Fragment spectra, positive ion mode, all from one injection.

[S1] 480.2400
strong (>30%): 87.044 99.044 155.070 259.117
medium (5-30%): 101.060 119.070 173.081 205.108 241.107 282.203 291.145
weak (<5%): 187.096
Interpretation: By mass alone: 155.070 C8H11O3+, 119.070 C5H11O3+, 101.060 C5H9O2+, 99.044 C5H7O2+, 87.044 C4H7O2+. It comes off at 8.5 min.

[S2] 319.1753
strong (>30%): 83.086 [C6H11+] 97.101 [C7H13+] 123.117 [C9H15+] 129.018 [C5H5O4+]
medium (5-30%): 75.044 [C3H7O2+] 81.070 [C6H9+] 85.065 [C5H9O+] 95.086 [C7H11+] 121.102 [C9H13+] 143.035 [C6H7O4+] 178.019 185.081 [C9H13O4+] 206.051 252.167 270.180 301.145
weak (<5%): 117.055 [C5H9O3+] 301.179
Interpretation: Tentative composition C15H27O7+. This ion alone may not settle the call. (p = 0.61). It comes off at 8.9 min.

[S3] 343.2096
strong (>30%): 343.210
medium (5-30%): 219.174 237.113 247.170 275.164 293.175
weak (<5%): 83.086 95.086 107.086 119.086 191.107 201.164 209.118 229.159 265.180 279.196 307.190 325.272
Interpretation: Ion formula C16H32NaO6+; adduct and structure open. This ion alone may not settle the call. It comes off at 9.1 min.

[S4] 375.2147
strong (>30%): 375.215 [C20H32NaO5+ (precursor)]
medium (5-30%): 191.104 [C10H16NaO2+] 192.112 224.102 277.141 [C14H22NaO4+ (loss of C6H10O)]
weak (<5%): 107.047 [C5H8NaO+] 140.044 168.040 207.099 [C10H16NaO3+] 262.188 278.149 308.194
Interpretation: C20H32NaO5+; most likely C20H32O5 as [M+Na]+. No structure assigned. (p = 0.80). It comes off at 9.4 min.

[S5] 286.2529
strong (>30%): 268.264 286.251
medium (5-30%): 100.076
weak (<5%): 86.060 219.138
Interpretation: By mass alone: 86.060 C4H8NO+. It comes off at 9.4 min.

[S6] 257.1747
strong (>30%): 83.086 [C6H11+] 135.117 [C10H15+] 175.148 [C13H19+ (loss of CH6O4)] 193.159 [C13H21O+ (loss of CH2O2 + H2O)]
medium (5-30%): 95.086 [C7H11+] 109.101 [C8H13+] 113.060 [C6H9O2+] 119.086 [C9H11+] 121.101 [C9H13+] 123.117 [C9H15+] 133.101 [C10H13+] 137.096 [C9H13O+] 137.132 [C10H17+] 151.112 [C10H15O+] 165.164 [C12H21+ (loss of C2H4O4)] 211.169 [C13H23O2+ (loss of CH2O2)] 221.154 [C14H21O2+ (loss of 2 H2O)] 257.175 [C14H25O4+ (precursor)]
Interpretation: Ion formula C14H25O4+; adduct and structure open. A better scan would help confirm this. (p = 0.98). It comes off at 9.5 min.

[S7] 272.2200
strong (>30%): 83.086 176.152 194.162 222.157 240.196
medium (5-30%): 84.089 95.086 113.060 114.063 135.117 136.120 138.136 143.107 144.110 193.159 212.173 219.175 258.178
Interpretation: Unassigned. It comes off at 9.6 min.

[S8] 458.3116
strong (>30%): 113.060 [C6H9O2+] 195.138 [C12H19O2+] 197.117 [C11H17O3+] 261.185 289.180 307.190 423.274 [C24H39O6+ (loss of H2O + NH3)] 441.285 [C24H41O7+ (loss of NH3)]
medium (5-30%): 123.117 [C9H15+] 151.112 [C10H15O+] 179.107 [C11H15O2+] 243.174 [C17H23O+] 271.169 279.196 [C17H27O3+] 313.201 [C17H29O5+] 325.202 [C18H29O5+] 395.280 [C23H39O5+ (loss of CH5NO2)] 405.264 [C24H37O5+ (loss of 2 H2O + NH3)]
Interpretation: Tentative composition C24H44NO7+. (p = 0.53). It comes off at 9.7 min.

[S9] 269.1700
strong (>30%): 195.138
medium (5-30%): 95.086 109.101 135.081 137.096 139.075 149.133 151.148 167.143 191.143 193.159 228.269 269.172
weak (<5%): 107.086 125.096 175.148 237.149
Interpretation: By mass alone: 167.143 C11H19O+, 151.148 C11H19+, 149.133 C11H17+, 137.096 C9H13O+, 135.081 C9H11O+, 109.101 C8H13+, 95.086 C7H11+. It comes off at 9.8 min.

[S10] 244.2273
strong (>30%): 95.086 [C7H11+] 227.201 [C14H27O2+ (loss of NH3)] 244.227 [C14H30NO2+ (precursor)]
medium (5-30%): 81.070 [C6H9+] 83.086 [C6H11+] 85.101 [C6H13+] 96.089 109.101 [C8H13+] 123.117 [C9H15+] 134.105 135.117 180.110 183.174 [C12H23O+ (loss of C2H7NO)] 208.243 226.217 [C14H28NO+ (loss of H2O)] 238.916
weak (<5%): 212.163
Interpretation: Tentatively N-lauroylethanolamine, CCCCCCCCCCCC(=O)NCCO or a related isomer (C14H29NO2, [M+H]+). (p = 0.51). It comes off at 9.8 min.
Candidates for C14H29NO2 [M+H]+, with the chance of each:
N-lauroylethanolamine, CCCCCCCCCCCC(=O)NCCO (0.51)
N-(3-hydroxypropyl)undecanamide, CCCCCCCCCCC(=O)NCCCO (0.11)
2-aminoethyl dodecanoate, CCCCCCCCCCCC(=O)OCCN (0.05)
other (0.33)

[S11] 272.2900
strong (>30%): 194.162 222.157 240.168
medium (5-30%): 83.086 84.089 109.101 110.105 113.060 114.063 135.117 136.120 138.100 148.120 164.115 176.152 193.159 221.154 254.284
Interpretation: Not annotated. It comes off at 9.9 min.

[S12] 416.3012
strong (>30%): 185.117 [C10H17O3+]
medium (5-30%): 81.070 [C6H9+] 95.086 [C7H11+] 99.081 [C6H11O+] 107.086 [C8H11+] 109.102 [C8H13+] 111.117 [C8H15+] 123.117 [C9H15+] 133.102 [C10H13+] 135.117 [C10H15+] 137.133 [C10H17+] 149.133 [C11H17+] 192.112 193.116 199.171 367.251 381.284 398.382
Interpretation: Tentative composition C22H42NO6+. (p = 0.56). It comes off at 11.0 min.

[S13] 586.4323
strong (>30%): 193.159 [C13H21O+] 221.154 [C14H21O2+] 355.249 [C20H35O5+]
medium (5-30%): 83.086 [C6H11+] 99.081 [C6H11O+] 104.047 129.091 [C7H13O2+] 135.117 [C10H15+] 137.133 [C10H17+] 151.112 [C10H15O+] 175.149 [C13H19+] 185.154 [C11H21O2+] 199.169 [C12H23O2+] 211.170 [C13H23O2+] 217.180 [C12H25O3+] 257.175 [C14H25O4+] 299.222 [C17H31O4+] 537.380 [C31H53O7+ (loss of CH7NO)]
Interpretation: C32H60NO8+; most likely C32H56O8 as [M+NH4]+. No structure assigned. (p = 0.86). It comes off at 11.1 min.

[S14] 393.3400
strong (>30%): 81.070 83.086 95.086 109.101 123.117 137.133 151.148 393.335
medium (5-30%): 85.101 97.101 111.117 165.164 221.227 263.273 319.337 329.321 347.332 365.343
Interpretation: By mass alone: 165.164 C12H21+, 151.148 C11H19+, 137.133 C10H17+, 123.117 C9H15+, 111.117 C8H15+, 109.101 C8H13+, 97.101 C7H13+, 95.086 C7H11+, 85.101 C6H13+, 83.086 C6H11+, 81.070 C6H9+. It comes off at 11.2 min.

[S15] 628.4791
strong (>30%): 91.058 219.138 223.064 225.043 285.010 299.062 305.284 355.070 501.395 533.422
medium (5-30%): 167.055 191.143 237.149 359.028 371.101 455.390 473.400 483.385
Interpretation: C35H66NO8+; most likely C35H62O8 as [M+NH4]+. No structure assigned. It comes off at 11.5 min.

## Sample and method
Source given for the study: environmental samples
Acquired on: Q Exactive
Study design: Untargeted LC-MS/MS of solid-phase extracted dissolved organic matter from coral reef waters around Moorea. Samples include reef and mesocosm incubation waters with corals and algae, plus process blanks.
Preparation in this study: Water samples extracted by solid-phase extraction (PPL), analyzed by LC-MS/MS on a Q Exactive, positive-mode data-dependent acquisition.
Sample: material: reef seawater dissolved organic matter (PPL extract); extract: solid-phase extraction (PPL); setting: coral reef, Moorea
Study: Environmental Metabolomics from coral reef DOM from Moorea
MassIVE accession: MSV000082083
